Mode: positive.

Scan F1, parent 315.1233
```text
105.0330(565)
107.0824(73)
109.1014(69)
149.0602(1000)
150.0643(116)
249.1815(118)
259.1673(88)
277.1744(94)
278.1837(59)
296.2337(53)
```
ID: [M+H]+ of C18H18O5; best candidate, uncertain: Diethylene glycol dibenzoate, O=C(OCCOCCOC(=O)c1ccccc1)c1ccccc1. Estimated probability 0.51. RT = 3.8 min.
Structure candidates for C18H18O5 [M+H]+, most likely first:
  Diethylene glycol dibenzoate, O=C(OCCOCCOC(=O)c1ccccc1)c1ccccc1: 51%
  other: 49%
Peak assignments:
  149.0602: C9H9O2+
  109.1014: C8H13+
  105.0330: C7H5O+

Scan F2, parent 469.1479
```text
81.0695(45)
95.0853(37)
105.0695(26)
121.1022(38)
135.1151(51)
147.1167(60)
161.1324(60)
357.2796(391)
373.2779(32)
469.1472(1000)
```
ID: Tentative composition C23H26NaO9+. Another ion of the same compound would help confirm this. RT = 3.9 min

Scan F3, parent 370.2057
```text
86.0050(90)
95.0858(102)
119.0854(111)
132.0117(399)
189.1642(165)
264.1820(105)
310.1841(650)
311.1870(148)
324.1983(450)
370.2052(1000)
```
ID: Ion C19H32NO4S+, likely [M+H]+ of C19H31NO4S; structure open. Likely class: Carboxylic acids and derivatives. Estimated probability 0.85. RT = 3.9 min.
Peak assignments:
  370.2052: C19H32NO4S+ (precursor)
  324.1983: C18H30NO2S+ (CH2O2 lost)
  310.1841: C17H28NO2S+ (C2H4O2 lost)
  189.1642: C14H21+
  132.0117: C4H6NO2S+
  119.0854: C9H11+
  95.0858: C7H11+
  86.0050: C3H4NS+

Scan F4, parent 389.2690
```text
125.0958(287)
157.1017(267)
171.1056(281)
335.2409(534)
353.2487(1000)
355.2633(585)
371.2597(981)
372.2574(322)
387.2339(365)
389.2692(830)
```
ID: Ion formula C24H37O4+; adduct and structure open. RT = 3.5 min

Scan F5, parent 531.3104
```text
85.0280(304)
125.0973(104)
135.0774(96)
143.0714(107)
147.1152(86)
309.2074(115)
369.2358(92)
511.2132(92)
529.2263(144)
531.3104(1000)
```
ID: Small ions: 85.0280 C4H5O2+. RT = 3.9 min

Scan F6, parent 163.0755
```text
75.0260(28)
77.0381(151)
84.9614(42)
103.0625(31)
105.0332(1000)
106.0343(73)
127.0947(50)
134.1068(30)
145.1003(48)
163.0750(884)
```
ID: Ion C10H11O2+, likely [M+H]+ of C10H10O2; structure open. This scan alone may not settle the call. Estimated probability 0.90. RT = 3.5 min.
Structure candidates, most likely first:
  CC(C)C(=O)c1ccc(O)c(O)c1 as [M+H-H2O]+: 11%
  Benzoylacetone, CC(=O)CC(=O)c1ccccc1 as [M+H]+: 8%
  Allyl benzoate, C=CCOC(=O)c1ccccc1 as [M+H]+: 5%
  other: 76%
Peak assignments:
  163.0750: C10H11O2+ (precursor)
  105.0332: C7H5O+ (C3H6O lost)
  77.0381: C6H5+ (C4H6O2 lost)

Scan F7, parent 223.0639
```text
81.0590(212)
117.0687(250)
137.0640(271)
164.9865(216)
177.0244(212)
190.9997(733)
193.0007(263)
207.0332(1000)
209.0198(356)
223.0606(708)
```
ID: Precursor loses C3H2O3 to 137.0640. RT = 3.8 min

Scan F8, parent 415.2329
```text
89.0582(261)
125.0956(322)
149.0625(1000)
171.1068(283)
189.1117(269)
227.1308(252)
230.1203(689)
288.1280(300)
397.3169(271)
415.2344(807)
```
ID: Ion formula C21H35O8+; adduct and structure open. This scan alone may not settle the call. RT = 3.6 min

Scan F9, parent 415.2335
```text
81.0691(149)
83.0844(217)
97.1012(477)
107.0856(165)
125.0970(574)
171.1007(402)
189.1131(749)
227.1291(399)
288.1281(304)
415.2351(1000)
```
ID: Small ions: 107.0856 C8H11+, 97.1012 C7H13+. RT = 3.6 min

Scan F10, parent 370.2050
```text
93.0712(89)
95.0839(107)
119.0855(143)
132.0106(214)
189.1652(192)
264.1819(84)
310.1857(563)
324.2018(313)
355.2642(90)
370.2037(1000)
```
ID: Tentative composition C19H32NO4S+. This scan alone may not settle the call. RT = 3.9 min

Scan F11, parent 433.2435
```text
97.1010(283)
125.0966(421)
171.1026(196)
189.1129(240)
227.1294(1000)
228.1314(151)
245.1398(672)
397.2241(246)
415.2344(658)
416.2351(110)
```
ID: Tentative composition C21H37O9+. This scan alone may not settle the call. RT = 3.7 min

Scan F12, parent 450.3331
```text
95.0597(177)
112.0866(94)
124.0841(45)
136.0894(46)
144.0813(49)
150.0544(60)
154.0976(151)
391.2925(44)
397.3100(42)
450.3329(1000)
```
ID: Small ions: 154.0976 C7H12N3O+, 150.0544 C8H8NO2+, 112.0866 C5H10N3+. RT = 3.8 min

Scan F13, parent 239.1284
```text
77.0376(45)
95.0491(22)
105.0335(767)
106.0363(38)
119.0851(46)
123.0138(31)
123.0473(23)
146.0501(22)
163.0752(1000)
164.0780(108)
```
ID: Ion C13H19O4+, likely [M+H]+ of C13H18O4; structure open. Likely class: Benzene and substituted derivatives. This scan alone may not settle the call. Estimated probability 0.93. RT = 3.5 min.
Structure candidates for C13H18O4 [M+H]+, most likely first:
  1-(2-hydroxypropoxy)propan-2-yl benzoate, CC(O)COCC(C)OC(=O)c1ccccc1: 17%
  1-(1-hydroxypropan-2-yloxy)propan-2-yl benzoate, CC(CO)OCC(C)OC(=O)c1ccccc1: 8%
  2-(2-hydroxypropoxy)propyl benzoate, CC(O)COC(C)COC(=O)c1ccccc1: 8%
  3-(3-hydroxypropoxy)propyl benzoate, O=C(OCCCOCCCO)c1ccccc1: 5%
  2-(1-hydroxypropan-2-yloxy)propyl benzoate, CC(CO)OC(C)COC(=O)c1ccccc1: 4%
  other: 58%
Peak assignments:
  163.0752: C10H11O2+ (C3H8O2 lost)
  119.0851: C9H11+
  105.0335: C7H5O+
  77.0376: C6H5+

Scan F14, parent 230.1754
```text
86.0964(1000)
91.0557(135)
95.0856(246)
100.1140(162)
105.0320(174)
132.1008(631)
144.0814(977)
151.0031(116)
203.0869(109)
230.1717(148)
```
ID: Ion C12H24NO3+, likely [M+H]+ of C12H23NO3; structure open. RT = 3.6 min

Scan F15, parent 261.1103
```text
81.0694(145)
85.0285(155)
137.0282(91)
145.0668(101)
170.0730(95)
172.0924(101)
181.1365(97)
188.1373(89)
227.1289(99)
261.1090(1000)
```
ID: Tentative composition C13H18NaO4+. This scan alone may not settle the call. RT = 3.8 min

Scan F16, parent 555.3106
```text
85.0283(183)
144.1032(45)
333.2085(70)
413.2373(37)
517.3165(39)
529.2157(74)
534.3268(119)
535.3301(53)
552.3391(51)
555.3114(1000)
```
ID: Small ions: 85.0283 C4H5O2+. RT = 3.9 min

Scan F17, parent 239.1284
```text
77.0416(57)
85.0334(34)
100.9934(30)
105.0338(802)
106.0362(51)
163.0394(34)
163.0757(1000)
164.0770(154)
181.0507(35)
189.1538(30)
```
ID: Ion C13H19O4+, likely [M+H]+ of C13H18O4; structure open. Likely class: Benzene and substituted derivatives. This scan alone may not settle the call. Estimated probability 0.93. RT = 3.5 min.
Structure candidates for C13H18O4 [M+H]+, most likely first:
  1-(2-hydroxypropoxy)propan-2-yl benzoate, CC(O)COCC(C)OC(=O)c1ccccc1: 17%
  1-(1-hydroxypropan-2-yloxy)propan-2-yl benzoate, CC(CO)OCC(C)OC(=O)c1ccccc1: 8%
  2-(2-hydroxypropoxy)propyl benzoate, CC(O)COC(C)COC(=O)c1ccccc1: 8%
  3-(3-hydroxypropoxy)propyl benzoate, O=C(OCCCOCCCO)c1ccccc1: 5%
  2-(1-hydroxypropan-2-yloxy)propyl benzoate, CC(CO)OC(C)COC(=O)c1ccccc1: 4%
  other: 58%
Peak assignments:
  163.0757: C10H11O2+ (C3H8O2 lost)
  105.0338: C7H5O+

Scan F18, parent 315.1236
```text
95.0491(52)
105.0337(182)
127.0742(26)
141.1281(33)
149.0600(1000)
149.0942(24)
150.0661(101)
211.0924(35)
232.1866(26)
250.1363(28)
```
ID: [M+H]+ of C18H18O5, probably Diethylene glycol dibenzoate, O=C(OCCOCCOC(=O)c1ccccc1)c1ccccc1. Estimated probability 0.80. RT = 3.7 min.
Structure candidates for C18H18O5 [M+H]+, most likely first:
  Diethylene glycol dibenzoate, O=C(OCCOCCOC(=O)c1ccccc1)c1ccccc1: 80%
  other: 20%
Peak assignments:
  149.0600: C9H9O2+ (*CCOC(=O)c1ccccc1)
  105.0337: C7H5O+ benzoyl
  95.0491: C6H7O+

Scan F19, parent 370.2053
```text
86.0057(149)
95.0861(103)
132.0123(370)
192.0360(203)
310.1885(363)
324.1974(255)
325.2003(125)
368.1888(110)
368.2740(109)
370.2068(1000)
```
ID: Unknown. RT = 3.9 min

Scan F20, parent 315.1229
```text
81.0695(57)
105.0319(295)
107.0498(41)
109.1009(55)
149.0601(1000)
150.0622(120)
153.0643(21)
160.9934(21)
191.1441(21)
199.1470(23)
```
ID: [M+H]+ of C18H18O5, probably Diethylene glycol dibenzoate, O=C(OCCOCCOC(=O)c1ccccc1)c1ccccc1. Likely class: Benzene and substituted derivatives. This scan alone may not settle the call. Estimated probability 0.84. RT = 3.8 min.
Structure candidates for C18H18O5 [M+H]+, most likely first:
  Diethylene glycol dibenzoate, O=C(OCCOCCOC(=O)c1ccccc1)c1ccccc1: 84%
  other: 16%
Peak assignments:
  149.0601: C9H9O2+ (*CCOC(=O)c1ccccc1)
  109.1009: C8H13+
  107.0498: C7H7O+ (*C(=O)c1ccccc1)
  81.0695: C6H9+

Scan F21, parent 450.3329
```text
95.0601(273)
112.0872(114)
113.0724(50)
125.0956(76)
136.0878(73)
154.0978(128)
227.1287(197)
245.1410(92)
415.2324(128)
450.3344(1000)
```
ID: Small ions: 154.0978 C7H12N3O+, 125.0956 C8H13O+, 112.0872 C5H10N3+, 95.0601 C5H7N2+. RT = 3.7 min

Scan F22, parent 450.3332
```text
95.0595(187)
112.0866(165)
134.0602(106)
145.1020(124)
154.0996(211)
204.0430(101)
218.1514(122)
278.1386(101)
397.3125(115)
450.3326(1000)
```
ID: Small ions: 112.0866 C5H10N3+. RT = 3.8 min

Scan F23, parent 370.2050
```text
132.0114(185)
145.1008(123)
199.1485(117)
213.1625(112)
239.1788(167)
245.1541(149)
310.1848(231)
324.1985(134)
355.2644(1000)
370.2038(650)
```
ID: Ion formula C19H32NO4S+; adduct and structure open. This scan alone may not settle the call. RT = 3.9 min

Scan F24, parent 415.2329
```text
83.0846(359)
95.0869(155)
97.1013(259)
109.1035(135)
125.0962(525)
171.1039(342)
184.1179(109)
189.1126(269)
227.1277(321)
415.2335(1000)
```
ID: Tentative composition C21H35O8+. RT = 3.7 min

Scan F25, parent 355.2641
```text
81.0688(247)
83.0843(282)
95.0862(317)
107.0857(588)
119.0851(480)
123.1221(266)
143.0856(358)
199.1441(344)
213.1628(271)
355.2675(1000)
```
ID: Tentative formulas, best first: C24H35O2+ (33% of fragment height). Under C24H35O2+: main product ions: 213.1628 C16H21+, 143.0856 C11H11+, 119.0851 C9H11+, 107.0857 C8H11+, 95.0862 C7H11+. RT = 3.5 min

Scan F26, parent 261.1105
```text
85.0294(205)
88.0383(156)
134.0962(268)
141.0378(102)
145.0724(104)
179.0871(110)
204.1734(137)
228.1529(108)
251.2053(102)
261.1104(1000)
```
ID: Unassigned. RT = 3.7 min

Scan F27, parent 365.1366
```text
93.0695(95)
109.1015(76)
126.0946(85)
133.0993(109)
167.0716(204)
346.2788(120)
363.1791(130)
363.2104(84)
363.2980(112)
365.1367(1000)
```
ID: Tentative composition C20H22NaO5+. This scan alone may not settle the call. RT = 3.8 min

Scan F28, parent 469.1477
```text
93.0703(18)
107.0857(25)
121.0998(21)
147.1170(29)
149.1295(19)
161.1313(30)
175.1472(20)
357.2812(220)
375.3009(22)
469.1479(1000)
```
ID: Ion formula C23H26NaO9+; adduct and structure open. Another ion of the same compound would help confirm this. RT = 3.9 min

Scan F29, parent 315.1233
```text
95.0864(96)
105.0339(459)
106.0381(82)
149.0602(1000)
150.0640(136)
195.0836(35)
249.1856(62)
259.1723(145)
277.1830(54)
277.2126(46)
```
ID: Ion C18H19O5+, likely [M+H]+ of C18H18O5; structure open. This scan alone may not settle the call. Estimated probability 0.76. RT = 3.9 min.
Structure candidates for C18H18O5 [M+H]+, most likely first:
  Diethylene glycol dibenzoate, O=C(OCCOCCOC(=O)c1ccccc1)c1ccccc1: 39%
  other: 61%
Peak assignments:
  149.0602: C9H9O2+
  105.0339: C7H5O+
  95.0864: C7H11+

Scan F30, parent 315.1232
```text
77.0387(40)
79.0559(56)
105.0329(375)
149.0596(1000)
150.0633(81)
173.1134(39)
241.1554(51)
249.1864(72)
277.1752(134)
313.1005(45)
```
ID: [M+H]+ of C18H18O5; best candidate, uncertain: Diethylene glycol dibenzoate, O=C(OCCOCCOC(=O)c1ccccc1)c1ccccc1. Likely class: Benzene and substituted derivatives. Estimated probability 0.51. RT = 3.8 min.
Structure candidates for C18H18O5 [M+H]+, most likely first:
  Diethylene glycol dibenzoate, O=C(OCCOCCOC(=O)c1ccccc1)c1ccccc1: 51%
  other: 49%
Peak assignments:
  149.0596: C9H9O2+
  105.0329: C7H5O+
  77.0387: C6H5+

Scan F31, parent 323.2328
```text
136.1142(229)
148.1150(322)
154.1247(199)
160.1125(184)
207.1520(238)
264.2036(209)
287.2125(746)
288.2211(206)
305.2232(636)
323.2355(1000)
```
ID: Precursor loses 2 H2O to 287.2125. Small ions: 160.1125 C11H14N+. RT = 3.8 min

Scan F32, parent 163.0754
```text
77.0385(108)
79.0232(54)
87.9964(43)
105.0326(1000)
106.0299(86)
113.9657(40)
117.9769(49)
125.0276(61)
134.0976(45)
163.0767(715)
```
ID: Ion formula C10H11O2+; adduct and structure open. This scan alone may not settle the call. Estimated probability 0.98. RT = 3.5 min.
Structure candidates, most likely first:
  Allyl benzoate, C=CCOC(=O)c1ccccc1 as [M+H]+: 34%
  Benzoylacetone, CC(=O)CC(=O)c1ccccc1 as [M+H]+: 10%
  3-hydroxypropyl benzoate, O=C(OCCCO)c1ccccc1 as [M+H-H2O]+: 5%
  other: 51%
Peak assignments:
  163.0767: C10H11O2+ (precursor)
  105.0326: C7H5O+ (C3H6O lost)
  77.0385: C6H5+ (C4H6O2 lost)

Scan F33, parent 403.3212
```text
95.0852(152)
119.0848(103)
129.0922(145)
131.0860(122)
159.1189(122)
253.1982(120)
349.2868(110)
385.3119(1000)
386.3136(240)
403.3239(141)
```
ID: Ion formula C26H43O3+; adduct and structure open. This scan alone may not settle the call. RT = 3.9 min

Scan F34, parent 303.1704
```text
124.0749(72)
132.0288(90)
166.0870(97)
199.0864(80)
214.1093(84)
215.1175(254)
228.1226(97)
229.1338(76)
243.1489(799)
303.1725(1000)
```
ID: Tentative formulas, best first: C17H23N2O3+ (41% of fragment height). Precursor loses C2H4O2 to 243.1489. RT = 3.6 min

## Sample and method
Sample origin: Homo sapiens
Instrument: maXis
Study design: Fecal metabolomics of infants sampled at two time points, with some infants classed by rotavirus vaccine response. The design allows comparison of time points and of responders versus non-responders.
Sample metadata: extract: ethanol extraction; material: stool; recent antibiotic use: <6 months
Study: CMI - UVA Fecal Metabolomics 10.11.2018
Tags: CMI, GNPS, Fecal, Metabolomics
Repository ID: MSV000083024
